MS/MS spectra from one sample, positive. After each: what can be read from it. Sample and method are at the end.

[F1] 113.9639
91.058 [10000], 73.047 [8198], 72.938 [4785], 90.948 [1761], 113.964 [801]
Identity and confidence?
Likely iron adduct ion: FeC2H4NO+. This scan alone may not settle the call. Estimated probability 0.95. RT 158 s.

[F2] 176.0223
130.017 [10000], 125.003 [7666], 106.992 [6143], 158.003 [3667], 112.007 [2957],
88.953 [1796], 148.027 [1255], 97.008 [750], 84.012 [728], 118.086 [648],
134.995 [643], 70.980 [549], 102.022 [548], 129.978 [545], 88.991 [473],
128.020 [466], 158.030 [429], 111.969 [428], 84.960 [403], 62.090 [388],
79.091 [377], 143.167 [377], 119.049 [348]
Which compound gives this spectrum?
Mass differences fit CO to 148.027, CH2O2 to 130.017, CH2O2 + H2O to 112.007. Formula: undetermined. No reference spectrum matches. RT 158 s.

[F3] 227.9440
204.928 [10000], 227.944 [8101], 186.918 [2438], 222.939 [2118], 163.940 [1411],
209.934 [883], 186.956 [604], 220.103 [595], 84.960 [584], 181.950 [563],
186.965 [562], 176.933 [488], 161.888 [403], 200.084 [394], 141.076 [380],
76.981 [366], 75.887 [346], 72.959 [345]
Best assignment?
Reads as inorganic or metal-containing ion. Estimated probability 0.80. RT 159 s.

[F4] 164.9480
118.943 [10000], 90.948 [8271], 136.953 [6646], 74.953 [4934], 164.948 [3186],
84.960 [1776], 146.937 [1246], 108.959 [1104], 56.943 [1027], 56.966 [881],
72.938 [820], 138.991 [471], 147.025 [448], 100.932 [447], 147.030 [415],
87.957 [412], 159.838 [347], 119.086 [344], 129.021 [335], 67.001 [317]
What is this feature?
Reads as inorganic or metal-containing ion. Estimated probability 0.80. RT 158 s.

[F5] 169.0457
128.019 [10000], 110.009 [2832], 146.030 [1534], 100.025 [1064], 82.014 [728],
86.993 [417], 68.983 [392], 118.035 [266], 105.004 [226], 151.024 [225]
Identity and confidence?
Likely magnesium adduct ion: MgC5H9N2O3+. Estimated probability 0.85. RT 158 s.

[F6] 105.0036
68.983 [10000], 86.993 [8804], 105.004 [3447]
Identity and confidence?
Likely magnesium adduct ion: MgCH5O4+. This scan alone may not settle the call. Estimated probability 0.90. RT 159 s.

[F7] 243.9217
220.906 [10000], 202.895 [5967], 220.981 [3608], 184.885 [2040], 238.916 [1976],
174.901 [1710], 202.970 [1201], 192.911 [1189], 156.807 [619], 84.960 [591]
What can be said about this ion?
Reads as inorganic or metal-containing ion. Estimated probability 0.80. RT 157 s.

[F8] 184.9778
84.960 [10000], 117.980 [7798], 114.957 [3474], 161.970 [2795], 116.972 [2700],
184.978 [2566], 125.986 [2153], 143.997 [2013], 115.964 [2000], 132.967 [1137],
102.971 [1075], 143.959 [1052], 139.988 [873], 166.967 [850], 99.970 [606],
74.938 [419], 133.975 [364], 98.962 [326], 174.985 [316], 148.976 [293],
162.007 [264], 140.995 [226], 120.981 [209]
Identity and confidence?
Reads as inorganic or metal-containing ion. Estimated probability 0.65. RT 157 s.

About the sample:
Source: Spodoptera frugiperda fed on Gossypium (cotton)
MS platform: Q Exactive
Preparation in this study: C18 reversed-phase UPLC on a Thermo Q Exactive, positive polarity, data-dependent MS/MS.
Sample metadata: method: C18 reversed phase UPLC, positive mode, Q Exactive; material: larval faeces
Data set: Massive Cotton pos gutcontent faeces
